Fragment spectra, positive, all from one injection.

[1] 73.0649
55.0545/100 C4H7+ (loss of H2O)|73.0649/54 C4H9O+ (precursor)
Interpretation: Likely formula C4H8O ([M+H]+, ion C4H9O+). Class: Organooxygen compounds. Estimated probability 0.95. Elutes at 912 s.
Possible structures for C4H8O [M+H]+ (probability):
Butanone, CCC(C)=O: 47%
2-methylpropanal, CC(C)C=O: 11%
not listed: 42%

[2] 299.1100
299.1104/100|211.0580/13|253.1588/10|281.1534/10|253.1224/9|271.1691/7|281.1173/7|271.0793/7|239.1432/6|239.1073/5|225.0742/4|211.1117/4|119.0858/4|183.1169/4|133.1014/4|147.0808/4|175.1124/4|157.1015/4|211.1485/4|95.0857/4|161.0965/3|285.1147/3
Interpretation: Likely calcium adduct ion: CaC12H23N2O2S+. Estimated probability 0.62. Elutes at 911 s.

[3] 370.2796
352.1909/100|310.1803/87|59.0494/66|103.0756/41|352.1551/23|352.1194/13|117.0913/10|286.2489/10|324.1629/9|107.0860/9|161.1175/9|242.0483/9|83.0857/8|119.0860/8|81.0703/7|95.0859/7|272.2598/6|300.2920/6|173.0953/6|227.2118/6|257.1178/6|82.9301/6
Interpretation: Best ion formula, uncertain: C17H40NO7+. Elutes at 916 s.

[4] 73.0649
55.0545/100 C4H7+ (loss of H2O)|73.0649/55 C4H9O+ (precursor)
Interpretation: Likely formula C4H8O ([M+H]+, ion C4H9O+). Class: Organooxygen compounds. Estimated probability 0.95. Elutes at 923 s.
Possible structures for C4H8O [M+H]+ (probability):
Butanone, CCC(C)=O: 47%
2-methylpropanal, CC(C)C=O: 11%
not listed: 42%

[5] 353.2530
59.0494/100 C3H7O+|103.0755/40 C5H11O2+|117.0912/7 C6H13O2+|57.0338/5 C3H5O+|335.1297/4|335.1660/4
Interpretation: Tentatively CC(O)COC(C)COC(C)COC(C)COC(C)COC(C)O or a related isomer (C17H36O7, [M+H]+). Class: Organooxygen compounds. Estimated probability 0.51. Elutes at 918 s.
Possible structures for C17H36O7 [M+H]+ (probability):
CC(O)COC(C)COC(C)COC(C)COC(C)COC(C)O: 8%
CC(O)COC(C)COC(C)COC(C)COC(C)COCCO (in silico): 8%
CC(CO)OCC(C)OCC(C)OCC(C)OCC(C)OCCO (in silico): 5%
not listed: 79%

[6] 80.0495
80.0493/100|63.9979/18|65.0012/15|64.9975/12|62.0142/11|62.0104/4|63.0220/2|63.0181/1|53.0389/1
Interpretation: Best ion formula, uncertain: C5H6N+. Elutes at 921 s.

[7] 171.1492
171.1494/100 C9H19N2O+ (precursor)|89.0711/55 C3H9N2O+ (loss of C6H10)|72.0446/27 C3H6NO+ (loss of C6H13N)|143.0858/20|157.0181/12|156.0937/12|107.0493/8|83.0857/7 C6H11+ (loss of C3H8N2O)|129.0701/5|128.0623/4
Interpretation: Tentatively 3-Cyclohexyl-1,1-dimethylurea, CN(C)C(=O)NC1CCCCC1 or a related isomer (C9H18N2O, [M+H]+). Estimated probability 0.50. Elutes at 913 s.
Possible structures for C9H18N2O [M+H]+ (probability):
3-Cyclohexyl-1,1-dimethylurea, CN(C)C(=O)NC1CCCCC1: 31%
not listed: 69%

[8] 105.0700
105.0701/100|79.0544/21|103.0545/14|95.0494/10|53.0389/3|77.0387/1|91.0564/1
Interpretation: The ion is C8H9+. Elutes at 920 s.

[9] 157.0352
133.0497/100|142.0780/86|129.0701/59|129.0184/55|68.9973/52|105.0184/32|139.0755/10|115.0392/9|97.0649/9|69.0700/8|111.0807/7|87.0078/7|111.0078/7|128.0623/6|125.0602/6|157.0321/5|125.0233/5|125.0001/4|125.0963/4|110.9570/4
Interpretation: Best ion formula, uncertain: C4H13O2S2+. This ion alone may not settle the call. Elutes at 909 s.

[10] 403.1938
403.1948/100 C17H32NaO9+ (precursor)|331.1729/70 C14H28NaO7+ (loss of C3H4O2)|345.1885/5 C15H30NaO7+ (loss of C2H2O2)
Interpretation: Likely formula C17H32O9 ([M+Na]+, ion C17H32NaO9+). Class: Carboxylic acids and derivatives. Estimated probability 0.82. Elutes at 922 s.
Possible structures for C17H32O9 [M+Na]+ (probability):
C=CCOCCOCCOCCOCCOCCOCCOCC(=O)O: 21%
C=COCCOCCOCCOCCOCCOCCOCCC(=O)O: 13%
C=CC(=O)OCCOCCOCCOCCOCCOCCOCCO: 4%
not listed: 62%

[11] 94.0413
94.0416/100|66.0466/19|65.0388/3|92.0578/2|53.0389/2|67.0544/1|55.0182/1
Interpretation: Neutral losses: CO to 66.0466. Fragments with one fitting formula: 65.0388 C5H5+, 53.0389 C4H5+. Elutes at 921 s.

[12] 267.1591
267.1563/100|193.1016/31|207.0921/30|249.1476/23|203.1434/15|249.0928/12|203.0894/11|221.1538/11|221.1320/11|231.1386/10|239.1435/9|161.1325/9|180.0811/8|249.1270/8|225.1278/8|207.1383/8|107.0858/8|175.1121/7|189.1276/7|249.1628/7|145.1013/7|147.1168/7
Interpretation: Neutral losses: 2 H2O to 231.1386, CH2O2 to 221.1538, C2H4O2 to 207.1383, CH2O2 + H2O to 203.1434. Fragments with one fitting formula: 161.1325 C12H17+, 147.1168 C11H15+, 145.1013 C11H13+, 107.0858 C8H11+. Elutes at 915 s.

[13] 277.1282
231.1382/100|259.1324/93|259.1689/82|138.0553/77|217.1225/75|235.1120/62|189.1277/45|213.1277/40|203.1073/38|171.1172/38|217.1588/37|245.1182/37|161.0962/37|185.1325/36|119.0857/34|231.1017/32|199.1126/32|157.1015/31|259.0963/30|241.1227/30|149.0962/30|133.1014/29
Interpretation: The ion is C12H21O7+. A better scan would help confirm this. Elutes at 910 s.

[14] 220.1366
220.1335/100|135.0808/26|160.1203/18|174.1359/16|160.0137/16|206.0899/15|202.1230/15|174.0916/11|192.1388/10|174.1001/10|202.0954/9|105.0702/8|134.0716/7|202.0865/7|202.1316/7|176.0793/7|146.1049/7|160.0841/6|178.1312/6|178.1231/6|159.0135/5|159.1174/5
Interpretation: Unknown. Elutes at 909 s.

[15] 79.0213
79.0213/100 C2H7OS+ (precursor)|63.9979/66|61.0109/23 C2H5S+ (loss of H2O)|62.0187/6
Interpretation: [M+H]+ of C2H6OS: Dimethyl sulfoxide, C[S+](C)[O-]. Estimated probability 0.90. Elutes at 914 s.
Possible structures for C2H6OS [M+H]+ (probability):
Dimethyl sulfoxide, C[S+](C)[O-]: 90%
not listed: 10%

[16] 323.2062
59.0494/100 C3H7O+|131.0705/56 C6H11O3+|305.1369/22|135.0807/21 C9H11O+|305.1714/17|103.0756/17 C5H11O2+|323.2019/14|277.1234/12|143.1183/11|287.1642/11|245.1542/11|81.0701/10 C6H9+|109.1014/10 C8H13+|305.1192/10|259.1694/10|231.1385/10|121.1014/10 C9H13+|107.0858/10 C8H11+|95.0858/10 C7H11+|109.0650/10 C7H9O+|277.1438/9|203.1436/9 C14H19O+
Interpretation: Likely formula C15H30O7 ([M+H]+, ion C15H31O7+). Class: Organooxygen compounds. A better scan would help confirm this. Estimated probability 0.89. Elutes at 913 s.
Possible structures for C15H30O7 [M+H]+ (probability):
CC(O)COC(C)COC(C)COC(C)COC(C)C(=O)O (in silico): 15%
CC(O)COC(C)COC(C)COC(C)COCCC(=O)O: 3%
not listed: 82%

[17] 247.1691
247.1694/100 C16H23O2+ (precursor)|229.1230/30|201.1278/30 C14H17O+ (loss of C2H6O)|187.1121/27 C13H15O+ (loss of C3H8O)|187.1484/25 C14H19+ (loss of C2H4O2)|205.1591/24 C14H21O+ (loss of C2H2O)|229.1590/19 C16H21O+ (loss of H2O)|159.1171/19 C12H15+ (loss of C4H8O2)|173.0964/17 C12H13O+ (loss of C4H10O)|229.0864/16|201.0920/15|59.0495/15 C3H7O+|173.1329/13 C13H17+ (loss of C3H6O2)|201.1642/13 C15H21+ (loss of CH2O2)|145.1016/13 C11H13+|147.1172/13 C11H15+|205.1225/12 C13H17O2+ (loss of C3H6)|189.1275/11 C13H17O+ (loss of C3H6O)|219.1385/11 C14H19O2+ (loss of C2H4)|203.1180/9|119.0856/9 C9H11+|159.0807/9 C11H11O+ (loss of C5H12O)
Interpretation: The ion is C16H23O2+. Estimated probability 0.99. Elutes at 910 s.

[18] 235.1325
235.1332/100 C14H19O3+ (precursor)|189.1278/34 C13H17O+ (loss of CH2O2)|181.0498/32|217.1227/31 C14H17O2+ (loss of H2O)|217.0864/30|175.1485/21|175.1121/20 C12H15O+ (loss of C2H4O2)|163.0392/19 C9H7O3+ (loss of C5H12)|217.1588/17|177.1277/16 C12H17O+ (loss of C2H2O2)|193.0499/15|133.1014/13 C10H13+|147.1171/13 C11H15+ (loss of C3H4O3)|119.0857/12 C9H11+|161.1327/12 C12H17+ (loss of C2H2O3)|189.0915/11 C12H13O2+ (loss of C2H6O)|161.0964/11 C11H13O+ (loss of C3H6O2)|107.0857/9 C8H11+|189.1640/9|149.0964/9 C10H13O+ (loss of C4H6O2)|175.0759/9 C11H11O2+ (loss of C3H8O)|193.1226/9 C12H17O2+ (loss of C2H2O)
Interpretation: Likely formula C14H18O3 ([M+H]+, ion C14H19O3+). Estimated probability 0.72. Elutes at 922 s.

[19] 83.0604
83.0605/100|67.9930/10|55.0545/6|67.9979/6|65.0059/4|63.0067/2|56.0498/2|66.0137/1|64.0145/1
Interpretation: Likely formula C4H6N2 ([M+H]+, ion C4H7N2+). Elutes at 915 s.

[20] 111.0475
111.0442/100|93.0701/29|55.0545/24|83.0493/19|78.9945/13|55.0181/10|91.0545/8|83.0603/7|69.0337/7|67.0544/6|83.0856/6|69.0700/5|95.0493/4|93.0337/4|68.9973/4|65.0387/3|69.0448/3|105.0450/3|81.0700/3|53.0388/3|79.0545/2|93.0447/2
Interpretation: Unknown. Elutes at 924 s.

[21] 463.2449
212.1284/100 C11H18NO3+|100.0758/92 C5H10NO+|184.1335/78 C10H18NO2+|252.1384/60 C17H18NO+|166.1229/47 C10H16NO+|235.0981/39 C14H11N4+|463.2518/39|82.0653/20 C5H8N+|207.0916/10 C14H11N2+|405.2455/6
Interpretation: Best ion formula, uncertain: C25H31N6O3+. A better scan would help confirm this. Estimated probability 0.72. Elutes at 923 s.

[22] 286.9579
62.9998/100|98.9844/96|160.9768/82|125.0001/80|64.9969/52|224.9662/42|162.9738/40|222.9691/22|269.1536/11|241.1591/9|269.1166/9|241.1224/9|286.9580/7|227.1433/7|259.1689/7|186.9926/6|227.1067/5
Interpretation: Tentatively Tris(2-chloroethyl) phosphate, O=P(OCCCl)(OCCCl)OCCCl (C6H12Cl3O4P, [M+H]+). The selected precursor is its M+2 isotope peak. Estimated probability 0.58. Elutes at 919 s.

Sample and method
Acquired on: Q Exactive HF
Sample metadata: material: river surface water; setting: river, Luxembourg monitoring; method: LC-HRMS Q Exactive HF, positive mode; extract: solid-phase extraction (HLB disk), acetonitrile/water 10:90
Study: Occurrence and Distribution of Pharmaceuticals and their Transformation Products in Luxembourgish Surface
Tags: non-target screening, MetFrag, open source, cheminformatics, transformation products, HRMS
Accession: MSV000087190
